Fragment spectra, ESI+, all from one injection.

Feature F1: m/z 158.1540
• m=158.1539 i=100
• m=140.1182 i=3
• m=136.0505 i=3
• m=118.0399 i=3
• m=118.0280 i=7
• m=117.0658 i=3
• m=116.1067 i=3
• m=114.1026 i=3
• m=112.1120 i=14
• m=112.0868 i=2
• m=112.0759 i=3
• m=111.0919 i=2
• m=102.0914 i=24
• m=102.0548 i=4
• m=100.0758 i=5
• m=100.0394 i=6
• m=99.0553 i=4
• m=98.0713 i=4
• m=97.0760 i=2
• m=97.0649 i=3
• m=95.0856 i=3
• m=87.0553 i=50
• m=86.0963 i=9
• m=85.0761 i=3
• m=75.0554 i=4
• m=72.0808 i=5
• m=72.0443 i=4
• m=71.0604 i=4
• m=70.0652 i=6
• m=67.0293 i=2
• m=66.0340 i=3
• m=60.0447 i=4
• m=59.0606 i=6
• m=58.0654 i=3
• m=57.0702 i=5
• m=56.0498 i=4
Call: C9H20NO+; most likely C9H19NO as [M+H]+. No structure assigned. Retention time: 10.0 min.

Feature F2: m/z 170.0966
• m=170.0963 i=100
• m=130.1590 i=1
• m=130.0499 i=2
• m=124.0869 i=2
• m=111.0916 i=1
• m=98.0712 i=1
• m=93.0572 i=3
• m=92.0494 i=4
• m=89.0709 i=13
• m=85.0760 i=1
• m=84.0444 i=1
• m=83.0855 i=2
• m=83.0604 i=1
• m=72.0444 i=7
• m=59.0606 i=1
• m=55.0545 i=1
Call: Tentative composition C12H12N+. Retention time: 10.0 min.

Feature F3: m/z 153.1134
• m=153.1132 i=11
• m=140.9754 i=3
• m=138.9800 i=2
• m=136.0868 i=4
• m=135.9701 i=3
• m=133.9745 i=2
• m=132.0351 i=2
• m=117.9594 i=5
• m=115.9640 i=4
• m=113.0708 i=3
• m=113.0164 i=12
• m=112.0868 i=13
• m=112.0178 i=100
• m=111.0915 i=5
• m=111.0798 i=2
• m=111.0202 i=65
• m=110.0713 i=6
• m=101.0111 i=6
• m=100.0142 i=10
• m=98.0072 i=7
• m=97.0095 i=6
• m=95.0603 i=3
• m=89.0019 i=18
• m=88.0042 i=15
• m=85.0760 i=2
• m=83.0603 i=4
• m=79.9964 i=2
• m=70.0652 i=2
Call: Ion formula C7H13N4+; adduct and structure open. This scan alone may not settle the call. Some main peaks are unassigned, so the spectrum may be mixed. Retention time: 10.0 min.

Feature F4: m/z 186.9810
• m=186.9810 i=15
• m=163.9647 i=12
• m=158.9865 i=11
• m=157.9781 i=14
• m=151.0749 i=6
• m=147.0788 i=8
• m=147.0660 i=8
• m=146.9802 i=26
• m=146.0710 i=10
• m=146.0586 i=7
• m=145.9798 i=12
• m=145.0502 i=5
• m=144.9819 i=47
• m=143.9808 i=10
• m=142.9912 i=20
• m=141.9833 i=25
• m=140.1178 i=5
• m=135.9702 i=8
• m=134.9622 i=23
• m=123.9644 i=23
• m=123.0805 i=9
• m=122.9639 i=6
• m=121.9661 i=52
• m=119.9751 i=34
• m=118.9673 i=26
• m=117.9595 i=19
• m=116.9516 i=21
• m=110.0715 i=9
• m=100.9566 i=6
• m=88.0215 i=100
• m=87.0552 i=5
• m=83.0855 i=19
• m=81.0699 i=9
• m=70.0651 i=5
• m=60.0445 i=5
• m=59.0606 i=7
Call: Likely metal adduct ion. Retention time: 10.0 min.

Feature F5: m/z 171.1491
• m=171.1490 i=100 precursor
• m=154.1337 i=2
• m=130.1590 i=6
• m=130.0500 i=5
• m=126.1025 i=2
• m=89.0709 i=58 C3H9N2O+ loss of C6H10
• m=84.0443 i=3 C4H6NO+ loss of C5H13N
• m=83.0855 i=7 C6H11+ loss of C3H8N2O
• m=72.0444 i=28 C3H6NO+ loss of C6H13N
• m=59.0606 i=1
• m=55.0545 i=2
Call: C9H19N2O+; most likely C9H18N2O as [M+H]+. No structure assigned. Retention time: 10.0 min.
Chance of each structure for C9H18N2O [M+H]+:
  3-Cyclohexyl-1,1-dimethylurea, CN(C)C(=O)NC1CCCCC1, p=0.25
  something else, p=0.75

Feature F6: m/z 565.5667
• m=565.5660 i=24 precursor
• m=328.3404 i=4
• m=327.3367 i=25 C20H43N2O+
• m=311.3145 i=11
• m=310.3098 i=100 C20H40NO+
• m=309.3264 i=33 C20H41N2+
• m=300.3080 i=3
• m=299.3056 i=26 C18H39N2O+
• m=283.2825 i=9
• m=282.2786 i=100 C18H36NO+
• m=281.2952 i=31 C18H37N2+
• m=70.0432 i=2
• m=61.0762 i=3
• m=59.0494 i=3
Call: Likely N-[2-(hexadecanoylamino)ethyl]octadecanamide, CCCCCCCCCCCCCCCCCC(=O)NCCNC(=O)CCCCCCCCCCCCCCC or a close isomer (C36H72N2O2, [M+H]+). Retention time: 10.0 min.
Chance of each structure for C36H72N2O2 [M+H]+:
  N-[2-(hexadecanoylamino)ethyl]octadecanamide, CCCCCCCCCCCCCCCCCC(=O)NCCNC(=O)CCCCCCCCCCCCCCC, p=0.73
  something else, p=0.27

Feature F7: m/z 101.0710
• m=101.0709 i=11 precursor
• m=84.0807 i=3
• m=83.0854 i=2
• m=60.0446 i=12 C2H6NO+ loss of C2H3N
• m=59.0606 i=100 C2H7N2+ loss of C2H2O
• m=58.0654 i=5 C3H8N+ loss of HNCO
• m=58.0290 i=3
• m=56.0498 i=8 C3H6N+ loss of CH3NO
Call: C4H9N2O+; most likely C4H8N2O as [M+H]+. No structure assigned. Retention time: 10.1 min.

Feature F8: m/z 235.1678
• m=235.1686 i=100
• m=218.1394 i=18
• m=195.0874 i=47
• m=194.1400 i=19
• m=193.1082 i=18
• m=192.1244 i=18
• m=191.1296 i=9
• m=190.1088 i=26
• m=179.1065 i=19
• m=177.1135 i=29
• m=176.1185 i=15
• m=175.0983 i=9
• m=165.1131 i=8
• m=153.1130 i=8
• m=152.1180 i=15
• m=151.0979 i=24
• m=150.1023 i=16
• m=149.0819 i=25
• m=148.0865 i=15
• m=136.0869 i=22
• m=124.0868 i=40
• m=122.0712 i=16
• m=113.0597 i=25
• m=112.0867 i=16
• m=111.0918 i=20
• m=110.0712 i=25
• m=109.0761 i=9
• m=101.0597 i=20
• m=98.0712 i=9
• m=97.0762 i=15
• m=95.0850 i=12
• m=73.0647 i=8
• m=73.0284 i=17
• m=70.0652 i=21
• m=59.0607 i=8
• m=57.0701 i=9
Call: Mass differences fit C4H8 to 179.1065. Small ions: 165.1131 C8H13N4+, 153.1130 C7H13N4+, 152.1180 C8H14N3+, 151.0979 C7H11N4+, 150.1023 C8H12N3+, 149.0819 C7H9N4+, 148.0865 C8H10N3+, 136.0869 C7H10N3+, 124.0868 C6H10N3+, 122.0712 C6H8N3+, 113.0597 C6H9O2+, 112.0867 C5H10N3+, 110.0712 C5H8N3+, 101.0597 C5H9O2+, 98.0712 C4H8N3+, 95.0850 C7H11+, 73.0647 C4H9O+, 73.0284 C3H5O2+, 70.0652 C4H8N+, 59.0607 C2H7N2+, 57.0701 C4H9+. Formula: undetermined. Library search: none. Retention time: 10.1 min.

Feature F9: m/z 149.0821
• m=149.0819 i=100 precursor
• m=140.0818 i=10
• m=133.0760 i=2
• m=123.0917 i=3
• m=122.0712 i=23 C6H8N3+ loss of HCN
• m=110.0838 i=5
• m=109.0763 i=8 C6H9N2+ loss of CN2
• m=108.0683 i=20 C6H8N2+•
• m=108.0561 i=9 C5H6N3+ loss of C2H3N
• m=107.0603 i=15 C6H7N2+ loss of CH2N2
• m=105.0335 i=34
• m=83.0605 i=2
• m=81.0447 i=4 C4H5N2+ loss of C3H4N2
• m=68.0496 i=6 C4H6N+ loss of C3H3N3
• m=68.0326 i=2
• m=67.0292 i=90 C3H3N2+ loss of C4H6N2
• m=66.0340 i=4 C4H4N+ loss of C3H5N3
Call: C7H9N4+; most likely C7H8N4 as [M+H]+. No structure assigned. Retention time: 10.1 min.
Chance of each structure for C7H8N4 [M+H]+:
  (4,6-Dimethylpyrimidin-2-yl)cyanamide, Cc1cc(C)nc(NC#N)n1, p=0.09
  (2,6-dimethylpyrimidin-4-yl)cyanamide, Cc1cc(NC#N)nc(C)n1, p=0.09
  5,7-dimethyl-[1,2,4]triazolo[1,5-a]pyrimidine, Cc1cc(C)n2ncnc2n1, p=0.06
  something else, p=0.76

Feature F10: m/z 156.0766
• m=156.0764 i=10 precursor
• m=140.1181 i=4
• m=139.1228 i=8
• m=139.0741 i=31 C6H9N3O+•
• m=138.1022 i=10
• m=115.0948 i=13
• m=115.0867 i=4
• m=115.0503 i=11 C4H7N2O2+ loss of C2H3N
• m=114.1026 i=24
• m=114.0914 i=96
• m=114.0663 i=11 C4H8N3O+ loss of C2H2O
• m=114.0166 i=9
• m=113.1071 i=7
• m=113.0710 i=4 C5H9N2O+ loss of HNCO
• m=112.0870 i=15 C5H10N3+ loss of CO2
• m=111.0916 i=13
• m=110.0713 i=100 C5H8N3+ loss of CH2O2
• m=109.0759 i=5
• m=98.0964 i=14
• m=98.0713 i=6 C4H8N3+ loss of C2H2O2
• m=98.0475 i=32
• m=97.0760 i=16 C5H9N2+ loss of CHNO2
• m=97.0650 i=6
• m=87.0916 i=5
• m=85.0760 i=7 C4H9N2+ loss of C2HNO2
• m=84.0557 i=5 C3H6N3+ loss of C3H4O2
• m=83.0603 i=5 C4H7N2+ loss of C2H3NO2
• m=73.0760 i=5 C3H9N2+ loss of C3HNO2
• m=72.0808 i=14 C4H10N+ loss of C2N2O2
• m=70.0652 i=13 C4H8N+ loss of C2H2N2O2
• m=69.0700 i=4
• m=69.0448 i=34 C3H5N2+ loss of C3H5NO2
• m=59.0606 i=6 C2H7N2+ loss of C4H3NO2
• m=59.0369 i=4
• m=58.0654 i=6 C3H8N+ loss of C3H2N2O2
• m=56.0497 i=5 C3H6N+ loss of C3H4N2O2
Call: [M+H]+ of C6H9N3O2; best candidate, uncertain: histidine, NC(Cc1c[nH]cn1)C(=O)O. Retention time: 10.1 min.
Chance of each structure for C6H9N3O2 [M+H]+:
  histidine, NC(Cc1c[nH]cn1)C(=O)O, p=0.56
  something else, p=0.44

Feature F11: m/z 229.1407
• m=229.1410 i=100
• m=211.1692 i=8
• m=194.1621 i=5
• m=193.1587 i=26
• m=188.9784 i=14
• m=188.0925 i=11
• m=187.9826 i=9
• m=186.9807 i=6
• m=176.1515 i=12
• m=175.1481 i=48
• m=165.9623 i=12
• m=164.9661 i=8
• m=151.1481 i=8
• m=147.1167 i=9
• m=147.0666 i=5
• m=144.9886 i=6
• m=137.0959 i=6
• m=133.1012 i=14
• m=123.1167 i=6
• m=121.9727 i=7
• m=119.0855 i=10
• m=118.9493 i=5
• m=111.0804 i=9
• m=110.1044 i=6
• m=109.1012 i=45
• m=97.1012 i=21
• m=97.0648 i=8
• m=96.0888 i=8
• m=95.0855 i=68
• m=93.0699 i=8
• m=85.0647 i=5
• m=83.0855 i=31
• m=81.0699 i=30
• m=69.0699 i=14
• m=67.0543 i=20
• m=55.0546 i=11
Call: Formula: undetermined. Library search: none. Retention time: 10.2 min.

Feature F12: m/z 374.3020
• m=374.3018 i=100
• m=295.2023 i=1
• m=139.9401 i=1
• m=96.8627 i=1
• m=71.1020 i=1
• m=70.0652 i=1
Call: Ion formula C22H41NNaO2+; adduct and structure open. This ion alone may not settle the call. Retention time: 10.2 min.

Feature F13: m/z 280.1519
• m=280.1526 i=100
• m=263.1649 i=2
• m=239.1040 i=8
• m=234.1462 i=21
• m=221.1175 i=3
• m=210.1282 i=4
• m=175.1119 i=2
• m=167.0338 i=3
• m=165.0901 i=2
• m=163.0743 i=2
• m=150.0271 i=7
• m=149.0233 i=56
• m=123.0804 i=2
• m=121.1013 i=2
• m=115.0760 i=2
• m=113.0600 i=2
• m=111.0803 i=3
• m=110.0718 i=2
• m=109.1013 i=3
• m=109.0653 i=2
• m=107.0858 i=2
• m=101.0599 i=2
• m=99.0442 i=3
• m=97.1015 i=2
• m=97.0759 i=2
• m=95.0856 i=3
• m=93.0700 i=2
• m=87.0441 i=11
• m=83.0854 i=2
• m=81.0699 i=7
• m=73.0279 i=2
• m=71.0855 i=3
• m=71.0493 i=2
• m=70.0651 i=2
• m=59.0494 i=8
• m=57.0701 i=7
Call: Mass differences fit CH2O2 to 234.1462. Small ions: 109.1013 C8H13+, 95.0856 C7H11+, 87.0441 C4H7O2+, 81.0699 C6H9+, 59.0494 C3H7O+, 57.0701 C4H9+. Ranked ion formulas (unconfirmed): C13H23NNaO4+ (score 0.14, explains 78%). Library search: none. Retention time: 10.2 min.

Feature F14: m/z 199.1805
• m=199.1803 i=28 precursor
• m=177.0770 i=3
• m=173.0820 i=3
• m=171.0648 i=3
• m=163.1479 i=3
• m=160.0742 i=15
• m=159.1573 i=4
• m=159.0665 i=38
• m=158.9861 i=2
• m=158.1539 i=100 C9H20NO+ loss of C2H3N
• m=158.0712 i=2
• m=153.1134 i=17
• m=136.0505 i=17
• m=132.0558 i=3
• m=118.0399 i=17
• m=117.9594 i=3
• m=112.0872 i=3
• m=111.0918 i=3
• m=110.0712 i=7
• m=109.0398 i=5
• m=102.0915 i=6 C5H12NO+ loss of C6H11N
• m=100.0757 i=17 C5H10NO+ loss of C6H13N
• m=97.0650 i=2
• m=95.0858 i=3
• m=92.0578 i=3
• m=91.0542 i=18 C7H7+ loss of C4H16N2O
• m=87.0553 i=3
• m=85.0760 i=10 C4H9N2+ loss of C7H14O
• m=83.0855 i=5 C6H11+ loss of C5H12N2O
• m=81.0699 i=3
• m=74.0964 i=45 C4H12N+ loss of C7H11NO
• m=70.0651 i=4 C4H8N+ loss of C7H15NO
• m=69.0700 i=4
• m=66.0339 i=6 C4H4N+ loss of C7H19NO
• m=59.0610 i=3
• m=57.0701 i=3
Call: Ion formula C11H23N2O+; adduct and structure open. Class: Organic carbonic acids and derivatives. This scan alone may not settle the call. Retention time: 10.2 min.

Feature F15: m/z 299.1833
• m=299.1825 i=100 precursor
• m=283.1747 i=5
• m=258.2783 i=2
• m=258.2431 i=1
• m=257.2661 i=5
• m=257.1521 i=2
• m=256.2606 i=1
• m=253.1775 i=6 C13H26NaO3+ loss of CH2O2
• m=216.1237 i=1
• m=199.0742 i=1
• m=175.0972 i=2 C8H15O4+ loss of C6H13NaO
• m=149.0809 i=1 C6H13O4+ loss of C8H15NaO
• m=136.0872 i=2
• m=135.1170 i=1 C10H15+ loss of C4H13NaO5
• m=133.0857 i=4 C6H13O3+ loss of C8H15NaO2
• m=126.1025 i=1
• m=124.0869 i=1
• m=123.0798 i=1 C8H11O+ loss of C6H17NaO4
• m=111.1167 i=1 C8H15+ loss of C6H13NaO5
• m=109.1013 i=1 C8H13+ loss of C6H15NaO5
• m=109.0758 i=1
• m=103.0387 i=1 C4H7O3+ loss of C10H21NaO2
• m=95.0855 i=2 C7H11+
• m=89.0598 i=8 C4H9O2+
• m=88.9609 i=1
• m=87.0439 i=12 C4H7O2+
• m=83.0858 i=2 C6H11+
• m=81.0700 i=2 C6H9+
• m=77.9565 i=1
• m=71.0854 i=2 C5H11+
• m=71.0491 i=1 C4H7O+
• m=69.0699 i=1 C5H9+
• m=57.0702 i=4 C4H9+
Call: Tentative composition C14H28NaO5+. This ion alone may not settle the call. Retention time: 10.2 min.

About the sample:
Source given for the study: built environment
Mass spectrometer: Q Exactive
Method: C18 positive ESI Q Exactive Plus
Setting: research building
Surface location: elevator_callButton
Extract: 50% ethanol
Material: plastic surface swab
Dataset: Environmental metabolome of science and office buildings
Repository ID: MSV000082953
